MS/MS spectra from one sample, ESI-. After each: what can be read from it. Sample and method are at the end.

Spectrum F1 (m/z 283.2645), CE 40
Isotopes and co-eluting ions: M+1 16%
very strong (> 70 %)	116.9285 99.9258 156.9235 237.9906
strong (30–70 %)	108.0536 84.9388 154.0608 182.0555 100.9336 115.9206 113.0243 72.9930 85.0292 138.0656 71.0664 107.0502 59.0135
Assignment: Best ion formula, uncertain: C18H35O2-. This scan alone may not settle the call. Some main peaks are unassigned, so the spectrum may be mixed. RT 3.0 min.

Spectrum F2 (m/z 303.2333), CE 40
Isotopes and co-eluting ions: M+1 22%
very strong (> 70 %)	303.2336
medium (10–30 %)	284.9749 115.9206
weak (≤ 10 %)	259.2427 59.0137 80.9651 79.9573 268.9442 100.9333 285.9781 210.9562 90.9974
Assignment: Best ion formula, uncertain: C20H31O2-. The call may need more than this one scan. RT 3.0 min.

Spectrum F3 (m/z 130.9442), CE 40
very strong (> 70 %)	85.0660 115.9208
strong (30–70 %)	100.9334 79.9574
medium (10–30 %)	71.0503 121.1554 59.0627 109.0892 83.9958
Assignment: Reads as inorganic or metal-containing ion. The spectrum may be mixed. RT 2.9 min.

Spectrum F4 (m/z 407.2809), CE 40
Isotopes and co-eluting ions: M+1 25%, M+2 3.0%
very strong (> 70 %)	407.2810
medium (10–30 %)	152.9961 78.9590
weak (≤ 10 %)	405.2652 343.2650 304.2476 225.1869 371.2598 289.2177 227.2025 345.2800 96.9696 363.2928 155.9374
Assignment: Best ion formula, uncertain: C24H39O5-. RT 2.9 min.

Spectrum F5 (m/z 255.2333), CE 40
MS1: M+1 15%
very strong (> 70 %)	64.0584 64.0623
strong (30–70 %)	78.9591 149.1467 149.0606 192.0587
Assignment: Best ion formula, uncertain: C16H31O2-. This scan alone may not settle the call. Some main peaks are unassigned, so the spectrum may be mixed. RT 2.9 min.

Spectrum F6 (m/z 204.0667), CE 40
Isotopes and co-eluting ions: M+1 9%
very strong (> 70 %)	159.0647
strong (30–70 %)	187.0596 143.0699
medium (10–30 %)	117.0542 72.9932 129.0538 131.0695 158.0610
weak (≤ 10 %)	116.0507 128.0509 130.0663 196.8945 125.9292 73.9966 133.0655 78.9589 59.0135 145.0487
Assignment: Composition C11H10NO3-; not identified further. Some main peaks are unassigned, so the spectrum may be mixed. RT 3.0 min.

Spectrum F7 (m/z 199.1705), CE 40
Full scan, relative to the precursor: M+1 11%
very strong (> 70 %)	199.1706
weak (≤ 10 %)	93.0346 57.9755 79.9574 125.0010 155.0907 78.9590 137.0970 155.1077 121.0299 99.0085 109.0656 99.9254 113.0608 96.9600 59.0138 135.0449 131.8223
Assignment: Composition C12H23O2-; not identified further. RT 2.9 min.

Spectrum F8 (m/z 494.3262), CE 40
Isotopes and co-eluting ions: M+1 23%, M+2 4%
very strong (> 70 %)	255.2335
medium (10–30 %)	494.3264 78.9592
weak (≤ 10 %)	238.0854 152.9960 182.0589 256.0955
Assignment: C24H49NO7P-; most likely C24H50NO7P as [M-H]-. No structure assigned. Class: Glycerophospholipids. RT 2.9 min.
Fragment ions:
  494.3264 = C24H49NO7P- (precursor)
  255.2335 = C16H31O2-
  238.0854 = C8H17NO5P-
  152.9960 = C3H6O5P-
  78.9592 = O3P-

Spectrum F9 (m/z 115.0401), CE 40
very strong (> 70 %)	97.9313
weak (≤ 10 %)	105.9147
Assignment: Composition C5H7O3-; not identified further. This scan alone may not settle the call. The spectrum may be mixed. RT 2.9 min.

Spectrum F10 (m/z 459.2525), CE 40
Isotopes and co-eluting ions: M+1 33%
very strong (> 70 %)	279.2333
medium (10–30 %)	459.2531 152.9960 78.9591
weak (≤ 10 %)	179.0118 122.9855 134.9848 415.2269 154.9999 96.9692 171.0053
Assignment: Best ion formula, uncertain: C23H40O7P-. RT 2.9 min.
Fragment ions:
  459.2531 = C23H40O7P- (precursor)
  279.2333 = C18H31O2-
  179.0118 = C5H8O5P-
  152.9960 = C3H6O5P-
  78.9591 = O3P-

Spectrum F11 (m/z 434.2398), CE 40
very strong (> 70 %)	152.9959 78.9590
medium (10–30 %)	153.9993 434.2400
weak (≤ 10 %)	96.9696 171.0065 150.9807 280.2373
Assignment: Probably LPA 18:2, C21H39O7P, as [M-H]-. What was isolated is the M+1 isotope of that ion. RT 3.0 min.

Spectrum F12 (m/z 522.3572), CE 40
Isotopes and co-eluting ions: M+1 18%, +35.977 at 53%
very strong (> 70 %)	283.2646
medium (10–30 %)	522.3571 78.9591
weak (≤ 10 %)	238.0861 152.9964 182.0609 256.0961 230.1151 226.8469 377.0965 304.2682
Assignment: Tentatively the lipid LPC 18:0 (C26H54NO7P, [M-H]-). RT 3.0 min.
Fragment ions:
  522.3571 = C26H53NO7P- (precursor)
  283.2646 = C18H35O2-
  78.9591 = O3P-

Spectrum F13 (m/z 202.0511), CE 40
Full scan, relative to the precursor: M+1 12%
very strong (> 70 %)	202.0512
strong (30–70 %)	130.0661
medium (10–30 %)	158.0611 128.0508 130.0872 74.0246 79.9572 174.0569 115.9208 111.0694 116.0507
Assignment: [M-H]- of C11H9NO3; best candidate, uncertain: Indole-3-pyrubate, O=C(O)C(=O)Cc1c[nH]c2ccccc12. RT 3.0 min.
Structure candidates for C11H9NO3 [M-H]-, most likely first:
  0.62 Indole-3-pyrubate, O=C(O)C(=O)Cc1c[nH]c2ccccc12
  0.03 3-indol-1-yl-2-oxopropanoic acid, O=C(O)C(=O)Cn1ccc2ccccc21
  0.35 other
Fragment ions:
  202.0512 = C11H8NO3- (precursor)
  174.0569 = C10H8NO2- (CO lost)
  158.0611 = C10H8NO- (CO2 lost)
  130.0661 = C9H8N- (C2O3 lost)
  128.0508 = C9H6N- (C2H2O3 lost)
  116.0507 = C8H6N- (C3H2O3 lost)

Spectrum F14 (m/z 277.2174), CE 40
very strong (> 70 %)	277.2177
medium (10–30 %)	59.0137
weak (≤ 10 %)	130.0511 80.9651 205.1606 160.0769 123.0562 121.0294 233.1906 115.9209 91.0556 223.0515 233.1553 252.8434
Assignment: C18H29O2-; most likely C18H30O2 as [M-H]-. No structure assigned. RT 3.0 min.

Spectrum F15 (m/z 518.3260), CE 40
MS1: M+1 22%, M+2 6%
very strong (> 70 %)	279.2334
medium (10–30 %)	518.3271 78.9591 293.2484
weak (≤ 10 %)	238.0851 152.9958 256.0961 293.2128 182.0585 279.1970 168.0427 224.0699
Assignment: Tentatively the lipid LPC 18:2 (C26H50NO7P, [M-H]-). RT 2.9 min.
Fragment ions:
  518.3271 = C26H49NO7P- (precursor)
  293.2484 = C19H33O2-
  279.2334 = C18H31O2-
  238.0851 = C8H17NO5P-
  78.9591 = O3P-

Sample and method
Mass spectrometer: Thermo Q Exactive HF-X Orbitrap
Preparation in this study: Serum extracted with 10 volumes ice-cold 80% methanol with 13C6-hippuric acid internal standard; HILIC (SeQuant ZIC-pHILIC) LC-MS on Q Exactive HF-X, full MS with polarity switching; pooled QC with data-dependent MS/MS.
Run type: pooled QC
Method: negative ion data-dependent MS/MS
Sample: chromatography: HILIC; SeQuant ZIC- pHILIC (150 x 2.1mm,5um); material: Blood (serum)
Title: Aromatic Microbial Metabolite Hippuric Acid Potentiates Pro-Inflammatory Responses in Macrophages through TLR-MyD88 Signaling and Lipid Remodeling - Non-targeted metabolomics of C57BL/6 mice infected with Escherichia coli
